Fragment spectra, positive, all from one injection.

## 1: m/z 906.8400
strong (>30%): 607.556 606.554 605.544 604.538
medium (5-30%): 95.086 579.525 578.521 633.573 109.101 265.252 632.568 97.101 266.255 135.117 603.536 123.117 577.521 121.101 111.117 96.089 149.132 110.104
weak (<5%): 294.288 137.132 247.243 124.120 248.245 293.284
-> Best ion formula, uncertain: C57H112NO6+. A better scan would help confirm this. Retention 72.1 min.

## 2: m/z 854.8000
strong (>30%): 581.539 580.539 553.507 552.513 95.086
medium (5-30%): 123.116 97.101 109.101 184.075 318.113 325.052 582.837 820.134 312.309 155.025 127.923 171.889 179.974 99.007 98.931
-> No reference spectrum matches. Formula: undetermined. Fragments with one fitting formula: 109.101 C8H13+, 99.007 C4H3O3+, 97.101 C7H13+, 95.086 C7H11+. Retention 72.1 min.

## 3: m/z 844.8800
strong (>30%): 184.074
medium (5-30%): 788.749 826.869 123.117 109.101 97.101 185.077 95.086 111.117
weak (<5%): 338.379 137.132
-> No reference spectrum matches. Formula: undetermined. Precursor loses H2O to 826.869. Fragments with one fitting formula: 123.117 C9H15+, 111.117 C8H15+, 109.101 C8H13+, 97.101 C7H13+, 95.086 C7H11+. Retention 72.2 min.

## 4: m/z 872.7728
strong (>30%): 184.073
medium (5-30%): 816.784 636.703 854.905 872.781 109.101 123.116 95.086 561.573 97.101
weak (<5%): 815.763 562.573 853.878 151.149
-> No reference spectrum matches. Formula: undetermined. Fragments with one fitting formula: 123.116 C9H15+, 109.101 C8H13+, 97.101 C7H13+, 95.086 C7H11+. Retention 72.3 min.

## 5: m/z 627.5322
strong (>30%): 95.086 [C7H11+] 121.102 [C9H13+] 93.070 [C7H9+] 109.101 [C8H13+] 107.086 [C8H11+] 135.117 [C10H15+] 97.101 [C7H13+]
medium (5-30%): 627.533 [C41H71O4+ precursor] 91.054 [C7H7+] 123.117 [C9H15+] 173.134 [C13H17+] 339.289 [C21H39O3+] 105.071 [C8H9+] 247.849 241.832 473.697 97.067 306.920 256.250
-> Ion C41H71O4+, likely [M+H-H2O]+ of C41H72O5; structure open. (p = 0.90). Retention 72.3 min.

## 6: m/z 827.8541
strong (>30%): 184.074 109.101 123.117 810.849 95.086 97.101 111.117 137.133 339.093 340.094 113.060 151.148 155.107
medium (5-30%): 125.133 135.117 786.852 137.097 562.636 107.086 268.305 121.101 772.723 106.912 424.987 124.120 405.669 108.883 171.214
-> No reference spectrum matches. Formula: undetermined. Fragments with one fitting formula: 151.148 C11H19+, 137.133 C10H17+, 137.097 C9H13O+, 135.117 C10H15+, 125.133 C9H17+, 123.117 C9H15+, 121.101 C9H13+, 111.117 C8H15+, 109.101 C8H13+, 107.086 C8H11+, 97.101 C7H13+, 95.086 C7H11+. Retention 72.3 min.

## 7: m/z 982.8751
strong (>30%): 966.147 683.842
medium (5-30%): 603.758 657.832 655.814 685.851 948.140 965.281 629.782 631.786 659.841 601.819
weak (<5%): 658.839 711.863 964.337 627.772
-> Best ion formula, uncertain: C63H116NO6+. Some main peaks are unassigned, so the spectrum may be mixed. Retention 72.3 min.

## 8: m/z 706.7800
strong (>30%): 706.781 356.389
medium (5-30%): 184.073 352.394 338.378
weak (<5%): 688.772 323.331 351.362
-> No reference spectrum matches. Ranked ion formulas (unconfirmed): C48H100NO+ (75% of fragment height). Assuming C48H100NO+: main product ions: 688.772 C48H98N+, 356.389 C23H50NO+, 352.394 C24H50N+, 338.378 C23H48N+, 323.331 C22H43O+. Retention 72.3 min.

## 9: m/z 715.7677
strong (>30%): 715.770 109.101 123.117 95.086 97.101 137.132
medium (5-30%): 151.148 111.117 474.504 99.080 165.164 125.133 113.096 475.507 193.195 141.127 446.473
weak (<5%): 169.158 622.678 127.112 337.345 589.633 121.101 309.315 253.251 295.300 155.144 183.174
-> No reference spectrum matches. Ranked ion formulas (unconfirmed): C50H99O+ (86% of fragment height). Top candidate: [M+H]+ of C50H98O. Assuming C50H99O+: peaks explained: 337.345 C23H45O+, 309.315 C21H41O+, 295.300 C20H39O+, 193.195 C14H25+, 183.174 C12H23O+, 169.158 C11H21O+, 165.164 C12H21+, 155.144 C10H19O+, 151.148 C11H19+, 141.127 C9H17O+, 137.132 C10H17+, 127.112 C8H15O+, 125.133 C9H17+, 123.117 C9H15+, 121.101 C9H13+, 113.096 C7H13O+, 111.117 C8H15+, 109.101 C8H13+, 99.080 C6H11O+, 97.101 C7H13+, 95.086 C7H11+. Retention 72.4 min.

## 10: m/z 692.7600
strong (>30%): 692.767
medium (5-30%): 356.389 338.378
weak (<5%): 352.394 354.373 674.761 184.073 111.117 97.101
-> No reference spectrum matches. Ranked ion formulas (unconfirmed): C47H98NO+ (83% of fragment height). Retention 72.4 min.

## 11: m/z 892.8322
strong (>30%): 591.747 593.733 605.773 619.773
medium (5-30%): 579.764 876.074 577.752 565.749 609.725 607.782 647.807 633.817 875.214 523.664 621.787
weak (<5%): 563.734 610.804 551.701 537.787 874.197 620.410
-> Best ion formula, uncertain: C56H110NO6+. Retention 72.5 min.

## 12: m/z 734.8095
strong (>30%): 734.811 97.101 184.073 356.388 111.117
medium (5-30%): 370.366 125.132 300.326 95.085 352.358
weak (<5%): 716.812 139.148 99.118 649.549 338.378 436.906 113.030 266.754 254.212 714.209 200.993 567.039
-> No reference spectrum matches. Formula: undetermined. Fragments with one fitting formula: 139.148 C10H19+, 125.132 C9H17+, 111.117 C8H15+, 99.118 C7H15+, 97.101 C7H13+, 95.085 C7H11+. Retention 72.5 min.

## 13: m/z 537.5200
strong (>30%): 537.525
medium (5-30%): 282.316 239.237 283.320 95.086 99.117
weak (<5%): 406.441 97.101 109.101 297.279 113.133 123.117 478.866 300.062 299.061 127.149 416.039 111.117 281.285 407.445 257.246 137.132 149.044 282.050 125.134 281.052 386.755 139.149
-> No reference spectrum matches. Formula: undetermined. Fragments with one fitting formula: 139.149 C10H19+, 127.149 C9H19+, 123.117 C9H15+, 113.133 C8H17+, 111.117 C8H15+, 109.101 C8H13+, 99.117 C7H15+, 97.101 C7H13+, 95.086 C7H11+. Retention 72.6 min.

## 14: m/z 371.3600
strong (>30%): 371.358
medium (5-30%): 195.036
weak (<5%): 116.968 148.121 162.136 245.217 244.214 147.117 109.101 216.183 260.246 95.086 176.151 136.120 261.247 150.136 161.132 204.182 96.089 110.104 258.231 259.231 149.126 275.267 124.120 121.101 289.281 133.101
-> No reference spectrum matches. Formula: undetermined. Fragments with one fitting formula: 161.132 C12H17+, 147.117 C11H15+, 133.101 C10H13+, 121.101 C9H13+, 109.101 C8H13+, 95.086 C7H11+. Retention 72.6 min.

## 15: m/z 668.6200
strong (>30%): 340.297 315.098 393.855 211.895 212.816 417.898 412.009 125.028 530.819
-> Best ion formula, uncertain: C41H82NO5+. A better scan would help confirm this. Retention 72.7 min.

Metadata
Sample origin: Homo sapiens
Acquired on: LTQ Orbitrap Velos
Preparation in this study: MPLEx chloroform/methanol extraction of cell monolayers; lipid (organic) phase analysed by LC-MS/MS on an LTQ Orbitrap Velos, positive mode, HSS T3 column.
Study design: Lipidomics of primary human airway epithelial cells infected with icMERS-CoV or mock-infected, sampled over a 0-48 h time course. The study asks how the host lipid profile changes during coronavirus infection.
Sample: treatment: mock infection; time: 24 h; material: primary human airway epithelial cells; method: lipidomics LC-MS/MS positive mode, HSS T3 column, LTQ Orbitrap Velos
Data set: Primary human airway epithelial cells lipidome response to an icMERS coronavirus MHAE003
Keywords: omics, lipidomics, MERS-CoV, CoronaMassKB
MassIVE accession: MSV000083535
